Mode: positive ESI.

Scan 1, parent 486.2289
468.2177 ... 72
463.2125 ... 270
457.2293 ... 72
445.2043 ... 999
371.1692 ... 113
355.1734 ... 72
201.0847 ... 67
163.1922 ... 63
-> Formula candidates: C18H36N3O12+, score 0.14. Retention 280 s.

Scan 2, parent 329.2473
329.2479 ... 999 = C22H33O2+ (precursor)
311.2379 ... 176 = C22H31O+
311.2035 ... 407
293.1945 ... 168
247.1697 ... 103 = C16H23O2+
233.1534 ... 108 = C15H21O2+
173.1327 ... 94 = C13H17+
161.1325 ... 158 = C12H17+
147.1171 ... 250 = C11H15+
141.0736 ... 188
135.1174 ... 365 = C10H15+
133.1015 ... 170 = C10H13+
129.0738 ... 128
121.1016 ... 188 = C9H13+
119.0860 ... 162 = C9H11+
109.1017 ... 153 = C8H13+
107.0860 ... 174 = C8H11+
95.0861 ... 169 = C7H11+
93.0705 ... 140 = C7H9+
91.0551 ... 90 = C7H7+
81.0706 ... 256 = C6H9+
67.0550 ... 103 = C5H7+
-> The ion is C22H33O2+. Estimated probability 1.00. Retention 289 s.

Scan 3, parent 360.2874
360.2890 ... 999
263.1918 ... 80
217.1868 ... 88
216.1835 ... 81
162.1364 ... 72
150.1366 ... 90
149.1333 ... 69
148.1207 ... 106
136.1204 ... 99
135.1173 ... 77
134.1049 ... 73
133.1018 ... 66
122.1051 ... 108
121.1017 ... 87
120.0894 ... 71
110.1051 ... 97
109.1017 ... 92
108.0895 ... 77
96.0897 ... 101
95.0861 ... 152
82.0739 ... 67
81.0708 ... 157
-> By mass alone: 149.1333 C11H17+, 135.1173 C10H15+, 133.1018 C10H13+, 121.1017 C9H13+, 109.1017 C8H13+, 95.0861 C7H11+. Retention 299 s.

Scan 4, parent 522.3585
504.3480 ... 393 = C33H46NO3+
339.2686 ... 276 = C24H35O+
321.2581 ... 233 = C24H33+
248.1280 ... 61 = C14H18NO3+
229.1589 ... 63 = C16H21O+
227.1792 ... 53 = C17H23+
225.1642 ... 56 = C17H21+
215.1799 ... 96 = C16H23+
213.1640 ... 51 = C16H21+
211.1486 ... 68 = C16H19+
182.0813 ... 95 = C9H12NO3+
166.0865 ... 999 = C9H12NO2+
165.0544 ... 46 = C9H9O3+
161.1328 ... 65 = C12H17+
159.1173 ... 63 = C12H15+
147.1170 ... 58 = C11H15+
135.1171 ... 69 = C10H15+
121.1016 ... 57 = C9H13+
120.0812 ... 647 = C8H10N+
119.0860 ... 50 = C9H11+
107.0861 ... 64 = C8H11+
81.0707 ... 51 = C6H9+
-> Likely Phenylalanine conjugated chenodeoxycholic acid, CC(CCC(=O)NC(Cc1ccccc1)C(=O)O)C1CCC2C3C(O)CC4CC(O)CCC4(C)C3CCC12C or a close isomer (C33H49NO5, [M+H-H2O]+). Estimated probability 0.79. Retention 306 s.
Chance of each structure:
Phe-DCA, CC(CCC(=O)NC(Cc1ccccc1)C(=O)O)C1CCC2C3CCC4CC(O)CCC4(C)C3CC(O)C12C as [M+H-H2O]+ (10%)
CC(CCC(=O)NC(Cc1ccccc1)C(=O)O)C1CCC2C3CC=C4CC(O)CCC4(C)C3CCC12C as [M+H]+ (9%)
Phenylalanine conjugated chenodeoxycholic acid, CC(CCC(=O)NC(Cc1ccccc1)C(=O)O)C1CCC2C3C(O)CC4CC(O)CCC4(C)C3CCC12C as [M+H-H2O]+ (5%)
none of these (76%)

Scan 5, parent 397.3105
397.3106 ... 999 = C27H41O2+ (precursor)
379.3114 ... 90
255.2103 ... 133
241.1967 ... 72 = C18H25+
227.1797 ... 94 = C17H23+
213.1638 ... 72 = C16H21+
199.1492 ... 84 = C15H19+
161.1328 ... 64 = C12H17+
159.1173 ... 86 = C12H15+
157.1010 ... 49 = C12H13+
147.1167 ... 63 = C11H15+
145.1016 ... 104 = C11H13+
135.1171 ... 55 = C10H15+
133.1017 ... 64 = C10H13+
131.0860 ... 70 = C10H11+
123.1171 ... 50 = C9H15+
109.1017 ... 72 = C8H13+
107.0862 ... 124 = C8H11+
105.0704 ... 66 = C8H9+
97.1018 ... 79 = C7H13+
95.0862 ... 106 = C7H11+
81.0706 ... 82 = C6H9+
-> The ion is C27H41O2+. Estimated probability 0.99. Retention 322 s.

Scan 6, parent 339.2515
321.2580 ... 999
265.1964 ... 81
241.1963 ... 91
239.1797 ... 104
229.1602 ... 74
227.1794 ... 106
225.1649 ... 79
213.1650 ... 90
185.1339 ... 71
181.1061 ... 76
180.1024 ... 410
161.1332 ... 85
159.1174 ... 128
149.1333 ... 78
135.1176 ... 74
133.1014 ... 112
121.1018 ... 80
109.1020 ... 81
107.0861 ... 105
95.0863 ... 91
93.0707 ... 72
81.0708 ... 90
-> By mass alone: 135.1176 C10H15+, 133.1014 C10H13+, 121.1018 C9H13+, 109.1020 C8H13+, 107.0861 C8H11+, 95.0863 C7H11+, 93.0707 C7H9+. Retention 267 s.

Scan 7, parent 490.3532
490.3532 ... 758 = C29H48NO5+ (precursor)
472.3600 ... 55
431.2086 ... 57
429.1943 ... 118
373.1658 ... 100
161.1334 ... 51 = C12H17+
145.1019 ... 47 = C11H13+
145.0497 ... 53 = C6H9O4+
135.1168 ... 60 = C10H15+
133.1016 ... 66 = C10H13+
131.0854 ... 79 = C10H11+
121.1012 ... 62 = C9H13+
119.0862 ... 90 = C9H11+
111.0439 ... 46 = C6H7O2+
107.0857 ... 46 = C8H11+
95.0862 ... 106 = C7H11+
93.0707 ... 103 = C7H9+
85.0291 ... 999 = C4H5O2+
81.0705 ... 135 = C6H9+
79.0552 ... 64 = C6H7+
67.0549 ... 105 = C5H7+
60.0815 ... 164 = C3H10N+
-> Tentatively the lipid CAR 22:5;O (C29H47NO5, [M+H]+). Estimated probability 0.81. Retention 300 s.

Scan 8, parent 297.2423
279.2322 ... 999 = C18H31O2+
261.2216 ... 389 = C18H29O+
243.2111 ... 144 = C18H27+
161.1326 ... 149 = C12H17+
149.1329 ... 124 = C11H17+
147.1169 ... 165 = C11H15+
137.1328 ... 143 = C10H17+
135.1171 ... 252 = C10H15+
133.1015 ... 125 = C10H13+
123.1171 ... 277 = C9H15+
121.1015 ... 341 = C9H13+
109.1017 ... 561 = C8H13+
107.0860 ... 203 = C8H11+
97.1018 ... 148 = C7H13+
95.0861 ... 852 = C7H11+
93.0705 ... 228 = C7H9+
83.0862 ... 164 = C6H11+
81.0706 ... 776 = C6H9+
79.0549 ... 131 = C6H7+
71.0499 ... 145 = C4H7O+
69.0707 ... 265 = C5H9+
67.0550 ... 425 = C5H7+
-> Tentatively the lipid FA 18:1;O2 (C18H34O4, [M+H-H2O]+). Estimated probability 0.55. Retention 274 s.

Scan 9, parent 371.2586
371.2583 ... 999 = C24H35O3+ (precursor)
353.2475 ... 116 = C24H33O2+
335.2371 ... 56 = C24H31O+
235.1695 ... 354 = C15H23O2+
217.1599 ... 94 = C15H21O+
199.1490 ... 55 = C15H19+
175.1485 ... 56 = C13H19+
175.1122 ... 51 = C12H15O+
163.1119 ... 48 = C11H15O+
161.0963 ... 97 = C11H13O+
159.1174 ... 43 = C12H15+
147.1171 ... 38 = C11H15+
145.1013 ... 33 = C11H13+
135.1175 ... 71 = C10H15+
133.1018 ... 36 = C10H13+
121.1015 ... 81 = C9H13+
119.0860 ... 40 = C9H11+
107.0862 ... 67 = C8H11+
97.0653 ... 68 = C6H9O+
95.0861 ... 55 = C7H11+
93.0707 ... 46 = C7H9+
81.0707 ... 58 = C6H9+
-> Likely 3-oxochola-4,6-dien-24-oate, CC(CCC(=O)O)C1CCC2C3C=CC4=CC(=O)CCC4(C)C3CCC12C (C24H34O3, [M+H]+). Estimated probability 0.85. Retention 315 s.
Chance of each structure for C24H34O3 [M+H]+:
3-oxochola-4,6-dien-24-oate, CC(CCC(=O)O)C1CCC2C3C=CC4=CC(=O)CCC4(C)C3CCC12C (85%)
C=CCC1CC2=CC(=O)CCC2(C)C2CCC3(C)C(CC(=O)O)CCC3C12 (3%)
none of these (12%)

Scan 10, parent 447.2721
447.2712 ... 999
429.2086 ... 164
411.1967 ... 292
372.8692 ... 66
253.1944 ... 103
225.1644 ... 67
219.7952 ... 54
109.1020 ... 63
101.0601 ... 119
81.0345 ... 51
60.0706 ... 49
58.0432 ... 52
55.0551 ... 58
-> By mass alone: 109.1020 C8H13+, 101.0601 C5H9O2+. Retention 288 s.

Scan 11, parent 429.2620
429.2612 ... 999 = C24H38NaO5+ (precursor)
411.2930 ... 38
411.2472 ... 38
291.3452 ... 40
215.1792 ... 217 = C16H23+
195.1022 ... 251 = C11H15O3+
151.0758 ... 49 = C9H11O2+
149.1324 ... 56 = C11H17+
149.0958 ... 42 = C10H13O+
147.1172 ... 39 = C11H15+
145.1020 ... 47 = C11H13+
137.0604 ... 53 = C8H9O2+
135.1172 ... 43 = C10H15+
133.1015 ... 90 = C10H13+
123.1169 ... 46 = C9H15+
121.1016 ... 69 = C9H13+
121.0656 ... 45 = C8H9O+
119.0868 ... 41 = C9H11+
109.1018 ... 96 = C8H13+
95.0861 ... 94 = C7H11+
81.0705 ... 87 = C6H9+
71.0499 ... 43 = C4H7O+
-> Tentative composition C24H38NaO5+. Estimated probability 0.54. Retention 287 s.

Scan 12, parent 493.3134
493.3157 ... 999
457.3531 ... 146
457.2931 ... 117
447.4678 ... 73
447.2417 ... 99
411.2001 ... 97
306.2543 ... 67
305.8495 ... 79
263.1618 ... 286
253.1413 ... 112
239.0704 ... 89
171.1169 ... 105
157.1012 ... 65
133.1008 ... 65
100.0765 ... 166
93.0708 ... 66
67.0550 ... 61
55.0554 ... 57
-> Mass differences fit 2 H2O to 457.2931. By mass alone: 171.1169 C13H15+, 157.1012 C12H13+, 100.0765 C5H10NO+, 93.0708 C7H9+, 67.0550 C5H7+. Retention 276 s.

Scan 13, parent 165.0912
165.0913 ... 999 = C10H13O2+ (precursor)
148.0870 ... 96
147.1170 ... 20
142.9675 ... 38
137.0963 ... 289 = C9H13O+
137.0605 ... 25 = C8H9O2+
133.9749 ... 22
124.0875 ... 42
123.0924 ... 10
122.0730 ... 33 = C8H10O+•
119.0860 ... 65 = C9H11+
116.9725 ... 24
115.9645 ... 64
113.9641 ... 15
109.1016 ... 106 = C8H13+
107.0861 ... 13 = C8H11+
107.0609 ... 45
95.0862 ... 28 = C7H11+
91.0548 ... 16 = C7H7+
83.0611 ... 87
81.0706 ... 36 = C6H9+
67.0551 ... 65 = C5H7+
-> Likely formula C10H12O2 ([M+H]+, ion C10H13O2+). Estimated probability 0.71. Retention 310 s.
Chance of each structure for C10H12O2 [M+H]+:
Duroquinone, CC1=C(C)C(=O)C(C)=C(C)C1=O (37%)
CC1=C2CCC(C)C=C2OC1=O (4%)
none of these (59%)

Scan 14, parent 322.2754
322.2739 ... 388 = C20H36NO2+ (precursor)
307.0853 ... 36
305.2470 ... 56
261.2215 ... 82 = C18H29O+
243.2114 ... 63 = C18H27+
224.8634 ... 42
200.9062 ... 33
163.1488 ... 41 = C12H19+
140.1149 ... 32
135.1170 ... 42 = C10H15+
121.1011 ... 78 = C9H13+
109.1018 ... 62 = C8H13+
107.0859 ... 60 = C8H11+
95.0862 ... 121 = C7H11+
93.0707 ... 91 = C7H9+
81.0707 ... 95 = C6H9+
67.0550 ... 47 = C5H7+
62.0609 ... 999 = C2H8NO+
-> Tentatively the lipid NAE 18:3 (C20H35NO2, [M+H]+). Estimated probability 0.95. Retention 284 s.

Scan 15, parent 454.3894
401.3416 ... 381 = C27H45O2+
383.3311 ... 999 = C27H43O+
313.2727 ... 119
255.2110 ... 79
253.1958 ... 68
241.1946 ... 51
227.1799 ... 39
213.1645 ... 97 = C16H21+
201.1638 ... 27
199.1475 ... 34
173.1335 ... 31
171.1165 ... 35
159.1169 ... 43 = C12H15+
145.1013 ... 43 = C11H13+
133.1016 ... 38
119.0860 ... 31
109.1018 ... 56 = C8H13+
105.0705 ... 32
95.0862 ... 65 = C7H11+
81.0704 ... 49 = C6H9+
69.0707 ... 39
67.0551 ... 28
-> Likely 5beta-cholestane-3alpha,7alpha,12alpha,26-tetrol, CC(CO)CCCC(C)C1CCC2C3C(O)CC4CC(O)CCC4(C)C3CC(O)C12C or a close isomer (C27H48O4, [M+NH4]+). Estimated probability 0.90. Retention 305 s.
Chance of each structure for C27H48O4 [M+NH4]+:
5beta-cholestane-3alpha,7alpha,12alpha,26-tetrol, CC(CO)CCCC(C)C1CCC2C3C(O)CC4CC(O)CCC4(C)C3CC(O)C12C (41%)
5beta-Cholestane-3alpha,7alpha,12alpha,23-tetrol, CC(C)CC(O)CC(C)C1CCC2C3C(O)CC4CC(O)CCC4(C)C3CC(O)C12C (5%)
Cholestane-3,7,12,25-tetrol, CC(CCCC(C)(C)O)C1CCC2C3C(O)CC4CC(O)CCC4(C)C3CC(O)C12C (4%)
5alpha-Cholestane-3alpha,7alpha,16alpha,26-tetrol, CC(CO)CCCC(C)C1C(O)CC2C3C(O)CC4CC(O)CCC4(C)C3CCC21C (4%)
5beta-cholestane-3alpha,7alpha,12alpha,24-tetrol, CC(C)C(O)CCC(C)C1CCC2C3C(O)CC4CC(O)CCC4(C)C3CC(O)C12C (3%)
none of these (43%)

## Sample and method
Sample origin: Homo sapiens
Mass spectrometer: Q Exactive
Method: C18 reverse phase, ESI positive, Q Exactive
Extract: methanol-water (1:1)
Treatment: anti-inflammatory diet
Material: feces
Time: visit T1
Clinical group: rheumatoid arthritis
Title: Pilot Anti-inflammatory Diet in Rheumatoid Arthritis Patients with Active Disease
Tags: rheumatoid arthritis, diet
